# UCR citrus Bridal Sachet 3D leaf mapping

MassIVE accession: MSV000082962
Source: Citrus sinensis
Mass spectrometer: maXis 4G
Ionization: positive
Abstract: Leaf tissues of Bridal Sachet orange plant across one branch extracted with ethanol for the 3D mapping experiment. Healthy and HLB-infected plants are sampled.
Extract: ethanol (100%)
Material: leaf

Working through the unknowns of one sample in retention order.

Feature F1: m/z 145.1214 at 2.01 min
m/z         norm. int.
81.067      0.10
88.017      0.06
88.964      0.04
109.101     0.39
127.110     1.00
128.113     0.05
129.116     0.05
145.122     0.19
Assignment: Likely formula C8H16O2 ([M+H]+, ion C8H17O2+).
Fragment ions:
  145.122 C8H17O2+ (precursor)
  127.110 C8H15O+ (H2O lost)
  109.101 C8H13+ (2 H2O lost)
Structure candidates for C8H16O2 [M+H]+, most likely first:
  Tetrahydro-2,5-dimethyl-2H-pyranmethanol, CC1CCC(C)(CO)OC1: 0.13
  something else: 0.87

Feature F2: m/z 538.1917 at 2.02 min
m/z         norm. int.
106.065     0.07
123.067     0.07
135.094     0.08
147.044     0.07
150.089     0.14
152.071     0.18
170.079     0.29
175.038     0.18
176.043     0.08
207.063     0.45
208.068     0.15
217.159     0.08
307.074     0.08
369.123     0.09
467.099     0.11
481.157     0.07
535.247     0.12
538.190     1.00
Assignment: Tentative composition C25H32NO12+. A better scan would help confirm this.
Fragment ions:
  538.190 C25H32NO12+ (precursor)
  217.159 C15H21O+
  207.063 C11H11O4+
  175.038 C10H7O3+
  170.079 C8H12NO3+
  152.071 C8H10NO2+
  147.044 C9H7O2+
  106.065 C7H8N+

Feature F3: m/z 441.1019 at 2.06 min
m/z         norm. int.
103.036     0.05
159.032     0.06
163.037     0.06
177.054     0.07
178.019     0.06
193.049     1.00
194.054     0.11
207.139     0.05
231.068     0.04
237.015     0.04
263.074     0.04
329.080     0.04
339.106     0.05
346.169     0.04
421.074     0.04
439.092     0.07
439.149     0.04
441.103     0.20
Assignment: Tentative composition C19H21O12+.
Fragment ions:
  441.103 C19H21O12+ (precursor)
  339.106 C16H19O8+ (C3H2O4 lost)
  193.049 C10H9O4+
  177.054 C10H9O3+
  163.037 C9H7O3+
Structure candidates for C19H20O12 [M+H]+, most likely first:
  Cc1cc(=O)c2c(O)cc(OC3OC(COC(=O)CC(=O)O)C(O)C(O)C3O)cc2o1 (in silico): 0.11
  something else: 0.89

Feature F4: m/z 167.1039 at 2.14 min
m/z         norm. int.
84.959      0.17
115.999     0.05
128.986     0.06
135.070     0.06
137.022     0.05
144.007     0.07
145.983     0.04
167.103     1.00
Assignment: Tentative composition C6H11N6+. A better scan would help confirm this.

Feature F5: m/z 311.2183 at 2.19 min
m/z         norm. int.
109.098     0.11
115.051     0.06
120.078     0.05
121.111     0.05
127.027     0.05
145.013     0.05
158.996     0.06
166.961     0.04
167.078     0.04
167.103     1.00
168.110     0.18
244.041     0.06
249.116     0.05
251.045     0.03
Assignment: Tentative composition C16H32NaO4+.
Fragment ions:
  167.103 C8H16NaO2+ (C8H16O2 lost)

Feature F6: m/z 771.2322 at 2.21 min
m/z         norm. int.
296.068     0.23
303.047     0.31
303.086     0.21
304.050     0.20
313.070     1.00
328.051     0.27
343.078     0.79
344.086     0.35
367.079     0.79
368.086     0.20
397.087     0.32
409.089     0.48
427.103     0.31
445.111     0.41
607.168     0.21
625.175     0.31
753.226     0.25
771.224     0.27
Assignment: [M+H]+ of C34H42O20; a weak lead is 7-O-[alpha-rhamnosyl-(1->2)-glucosyl]isoscoparin, COc1cc(-c2cc(=O)c3c(O)c(C4OC(CO)C(O)C(O)C4O)c(OC4OC(CO)C(O)C(O)C4OC4OC(C)C(O)C(O)C4O)cc3o2)ccc1O or something close to it.
Fragment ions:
  771.224 C34H43O20+ (precursor)
  753.226 C34H41O19+ (H2O lost)
  625.175 C28H33O16+ (C6H10O4 lost)
  445.111 C22H21O10+
  409.089 C22H17O8+
  367.079 C20H15O7+
  343.078 C18H15O7+
  313.070 C17H13O6+
  303.086 C16H15O6+
  303.047 C15H11O7+
Structure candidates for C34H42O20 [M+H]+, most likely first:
  7-O-[alpha-rhamnosyl-(1->2)-glucosyl]isoscoparin, COc1cc(-c2cc(=O)c3c(O)c(C4OC(CO)C(O)C(O)C4O)c(OC4OC(CO)C(O)C(O)C4OC4OC(C)C(O)C(O)C4O)cc3o2)ccc1O: 0.16
  something else: 0.84

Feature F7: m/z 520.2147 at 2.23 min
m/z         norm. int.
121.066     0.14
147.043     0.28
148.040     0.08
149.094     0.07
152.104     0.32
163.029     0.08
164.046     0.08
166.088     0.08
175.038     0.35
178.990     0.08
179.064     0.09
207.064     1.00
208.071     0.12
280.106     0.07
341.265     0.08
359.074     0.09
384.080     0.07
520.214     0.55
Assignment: Ion formula C26H34NO10+; adduct and structure open. A better scan would help confirm this.
Fragment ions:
  520.214 C26H34NO10+ (precursor)
  359.074 C18H15O8+ (C8H19NO2 lost)
  207.064 C11H11O4+
  175.038 C10H7O3+
  149.094 C10H13O+
  148.040 C8H6NO2+
  147.043 C9H7O2+
  121.066 C8H9O+

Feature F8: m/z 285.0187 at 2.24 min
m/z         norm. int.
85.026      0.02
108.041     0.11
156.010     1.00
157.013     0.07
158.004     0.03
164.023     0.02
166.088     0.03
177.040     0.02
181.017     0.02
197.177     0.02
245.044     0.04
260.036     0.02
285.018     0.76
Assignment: Tentatively Sulfachloropyridazine, Nc1ccc(S(=O)(=O)Nc2ccc(Cl)nn2)cc1 (C10H9ClN4O2S, [M+H]+).
Fragment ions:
  285.018 C10H10ClN4O2S+ (precursor)
  156.010 C6H6NO2S+ (C4H4ClN3 lost)
Structure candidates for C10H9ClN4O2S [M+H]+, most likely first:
  Sulfachloropyridazine, Nc1ccc(S(=O)(=O)Nc2ccc(Cl)nn2)cc1: 0.62
  something else: 0.38

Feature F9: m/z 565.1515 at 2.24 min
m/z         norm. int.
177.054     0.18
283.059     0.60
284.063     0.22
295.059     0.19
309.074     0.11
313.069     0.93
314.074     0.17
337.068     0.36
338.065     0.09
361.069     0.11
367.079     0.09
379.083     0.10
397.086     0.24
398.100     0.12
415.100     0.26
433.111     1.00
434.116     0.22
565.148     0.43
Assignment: [M+H]+ of C26H28O14; a weak lead is O=c1cc(-c2ccc(O)cc2)oc2c(C3OC(CO)C(O)C(O)C3OC3OC(CO)C(O)C3O)c(O)cc(O)c12 or something close to it. Likely class: Flavonoids.
Fragment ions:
  565.148 C26H29O14+ (precursor)
  433.111 C21H21O10+ (C5H8O4 lost)
  415.100 C21H19O9+ (C5H10O5 lost)
  379.083 C14H19O12+ (C12H10O2 lost)
  367.079 C20H15O7+ (C6H14O7 lost)
  337.068 C19H13O6+
  313.069 C17H13O6+
  309.074 C18H13O5+
  295.059 C17H11O5+
  283.059 C16H11O5+
  177.054 C10H9O3+
Structure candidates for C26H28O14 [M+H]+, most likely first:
  Isovitexin 2''-O-arabinoside, O=c1cc(-c2ccc(O)cc2)oc2cc(O)c(C3OC(CO)C(O)C(O)C3OC3OCC(O)C(O)C3O)c(O)c12: 0.10
  O=c1cc(-c2ccc(O)cc2)oc2c(C3OC(CO)C(O)C(O)C3OC3OCC(O)C(O)C3O)c(O)cc(O)c12: 0.06
  O=c1cc(-c2ccc(O)cc2)oc2c(C3OC(CO)C(O)C(O)C3OC3OC(CO)C(O)C3O)c(O)cc(O)c12: 0.04
  something else: 0.80

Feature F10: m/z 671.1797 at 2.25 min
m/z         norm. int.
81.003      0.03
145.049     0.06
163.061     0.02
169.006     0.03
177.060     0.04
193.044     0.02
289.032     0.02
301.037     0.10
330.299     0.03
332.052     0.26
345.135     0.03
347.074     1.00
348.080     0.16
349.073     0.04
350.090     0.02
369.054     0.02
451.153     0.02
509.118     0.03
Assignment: Likely formula C29H34O18 ([M+H]+, ion C29H35O18+).
Fragment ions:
  347.074 C17H15O8+
  301.037 C8H13O12+
  145.049 C6H9O4+
Structure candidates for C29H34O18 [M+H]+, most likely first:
  COc1cc(-c2oc3cc(O)c(OC)c(O)c3c(=O)c2OC2OC(COC3OC(CO)C(O)C(O)C3O)C(O)C(O)C2O)ccc1O: 0.08
  Limocitrin 3-O-sophoroside, COc1cc(-c2oc3c(OC)c(O)cc(O)c3c(=O)c2OC2OC(CO)C(O)C(O)C2OC2OC(CO)C(O)C(O)C2O)ccc1O: 0.03
  COc1cc(-c2oc3c(OC)c(O)cc(O)c3c(=O)c2OC2OC(COC3OC(CO)C(O)C(O)C3O)C(O)C(O)C2O)ccc1O (in silico): 0.03
  something else: 0.86

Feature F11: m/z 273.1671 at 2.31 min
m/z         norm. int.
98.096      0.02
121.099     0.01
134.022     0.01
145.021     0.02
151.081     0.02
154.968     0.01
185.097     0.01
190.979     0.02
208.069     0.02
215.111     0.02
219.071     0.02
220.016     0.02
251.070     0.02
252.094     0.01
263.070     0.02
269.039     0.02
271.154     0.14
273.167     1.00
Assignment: Ion formula C12H26NaO5+; adduct and structure open. Another ion of the same compound would help confirm this.

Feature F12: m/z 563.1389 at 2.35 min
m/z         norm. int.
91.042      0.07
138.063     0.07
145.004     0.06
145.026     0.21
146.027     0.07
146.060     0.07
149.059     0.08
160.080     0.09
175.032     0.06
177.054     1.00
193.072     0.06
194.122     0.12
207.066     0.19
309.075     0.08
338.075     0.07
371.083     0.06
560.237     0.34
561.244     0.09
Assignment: Tentative composition C26H27O14+. A better scan would help confirm this.
Fragment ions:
  371.083 C12H19O13+ (C14H8O lost)
  309.075 C18H13O5+
  207.066 C11H11O4+
  177.054 C10H9O3+
  149.059 C9H9O2+
Structure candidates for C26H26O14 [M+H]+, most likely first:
  COc1cc(C=CC(=O)OC(C(=O)O)C(O)C(OC(=O)C=Cc2ccc(O)c(OC)c2)C(O)C(=O)O)ccc1O: 0.19
  COc1cc(C=CC(=O)OC(C(=O)O)C(O)C(O)C(OC(=O)C=Cc2ccc(O)c(OC)c2)C(=O)O)ccc1O (in silico): 0.06
  something else: 0.75

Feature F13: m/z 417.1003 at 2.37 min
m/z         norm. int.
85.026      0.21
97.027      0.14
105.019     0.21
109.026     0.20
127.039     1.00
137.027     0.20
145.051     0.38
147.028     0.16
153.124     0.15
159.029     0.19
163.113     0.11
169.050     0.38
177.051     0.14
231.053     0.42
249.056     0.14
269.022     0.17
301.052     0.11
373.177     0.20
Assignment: Tentative composition C17H21O12+. A better scan would help confirm this.

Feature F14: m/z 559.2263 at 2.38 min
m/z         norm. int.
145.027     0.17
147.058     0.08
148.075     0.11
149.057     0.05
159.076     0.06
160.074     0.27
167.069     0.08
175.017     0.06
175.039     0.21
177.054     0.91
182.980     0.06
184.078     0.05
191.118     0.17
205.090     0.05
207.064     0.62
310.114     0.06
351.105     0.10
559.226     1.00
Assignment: Likely formula C28H34N2O10 ([M+H]+, ion C28H35N2O10+). A better scan would help confirm this.
Fragment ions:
  559.226 C28H35N2O10+ (precursor)
  310.114 C11H20NO9+
  207.064 C11H11O4+
  191.118 C11H15N2O+
  177.054 C10H9O3+
  175.039 C10H7O3+
  167.069 C9H11O3+
  160.074 C10H10NO+
  159.076 C6H11N2O3+
  148.075 C9H10NO+
  145.027 C9H5O2+
Structure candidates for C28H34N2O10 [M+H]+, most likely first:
  CNCCc1c[nH]c2ccc(OC3OC(COC(=O)C=Cc4cc(OC)c(O)c(OC)c4)C(O)C(O)C3O)cc12 (in silico): 0.12
  something else: 0.88

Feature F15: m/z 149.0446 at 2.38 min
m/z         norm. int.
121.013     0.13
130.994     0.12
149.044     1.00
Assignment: Tentative composition C5H9O5+. A better scan would help confirm this.
Fragment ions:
  149.044 C5H9O5+ (precursor)
  121.013 C3H5O5+ (C2H4 lost)
